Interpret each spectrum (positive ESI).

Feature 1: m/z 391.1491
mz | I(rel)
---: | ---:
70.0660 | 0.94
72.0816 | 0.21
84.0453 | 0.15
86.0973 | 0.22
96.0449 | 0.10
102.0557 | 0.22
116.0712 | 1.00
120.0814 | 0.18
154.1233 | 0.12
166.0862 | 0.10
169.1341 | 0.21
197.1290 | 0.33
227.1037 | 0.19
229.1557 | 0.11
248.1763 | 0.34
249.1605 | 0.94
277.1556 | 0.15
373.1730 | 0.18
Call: Candidate ion formulas, none certain: C19H23N2O7+ (84% of fragment height). If right, neutral C19H22N2O7, [M+H]+. Assuming C19H23N2O7+: main product ions: 277.1556 C15H21N2O3+, 227.1037 C10H15N2O4+, 197.1290 C10H17N2O2+, 169.1341 C9H17N2O+, 166.0862 C9H12NO2+, 154.1233 C9H16NO+, 120.0814 C8H10N+, 116.0712 C5H10NO2+, 102.0557 C4H8NO2+, 96.0449 C5H6NO+, 86.0973 C5H12N+, 84.0453 C4H6NO+, 72.0816 C4H10N+, 70.0660 C4H8N+. Observed at 461 s.

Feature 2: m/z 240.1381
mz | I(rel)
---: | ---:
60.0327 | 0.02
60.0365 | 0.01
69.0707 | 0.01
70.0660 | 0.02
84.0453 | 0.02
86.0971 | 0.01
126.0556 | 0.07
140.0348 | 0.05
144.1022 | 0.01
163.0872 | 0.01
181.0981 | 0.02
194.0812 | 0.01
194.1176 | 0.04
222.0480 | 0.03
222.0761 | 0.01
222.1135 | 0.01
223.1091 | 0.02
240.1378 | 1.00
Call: Fragments with one fitting formula: 86.0971 C5H12N+, 84.0453 C4H6NO+, 70.0660 C4H8N+, 69.0707 C5H9+. Commonly read as 84.0453 (glutamate or glutamine fragment), 70.0660 (proline immonium), though other structures fit. Observed at 463 s.

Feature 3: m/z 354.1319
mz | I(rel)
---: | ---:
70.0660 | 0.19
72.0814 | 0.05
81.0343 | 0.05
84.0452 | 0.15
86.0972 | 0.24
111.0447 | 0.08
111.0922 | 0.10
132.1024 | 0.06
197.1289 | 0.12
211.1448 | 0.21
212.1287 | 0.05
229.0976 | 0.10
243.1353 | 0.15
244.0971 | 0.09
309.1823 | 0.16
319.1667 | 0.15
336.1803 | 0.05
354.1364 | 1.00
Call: Fragments with one fitting formula: 132.1024 C6H14NO2+, 111.0922 C6H11N2+, 111.0447 C6H7O2+, 86.0972 C5H12N+, 84.0452 C4H6NO+, 81.0343 C5H5O+, 72.0814 C4H10N+, 70.0660 C4H8N+. Commonly read as 86.0972 (leucine or isoleucine immonium), 84.0452 (glutamate or glutamine fragment), 70.0660 (proline immonium), though other structures fit. Observed at 459 s.

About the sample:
Source given for the study: cereal vinegar sediment (food)
Acquired on: Q Exactive HF-X
Study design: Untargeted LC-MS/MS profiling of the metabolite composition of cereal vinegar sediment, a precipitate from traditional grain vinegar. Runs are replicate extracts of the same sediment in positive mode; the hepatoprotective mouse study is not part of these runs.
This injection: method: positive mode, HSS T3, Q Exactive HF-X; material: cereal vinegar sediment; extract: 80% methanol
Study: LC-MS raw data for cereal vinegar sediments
Tags: cereal vinegar sediment, LC-MS
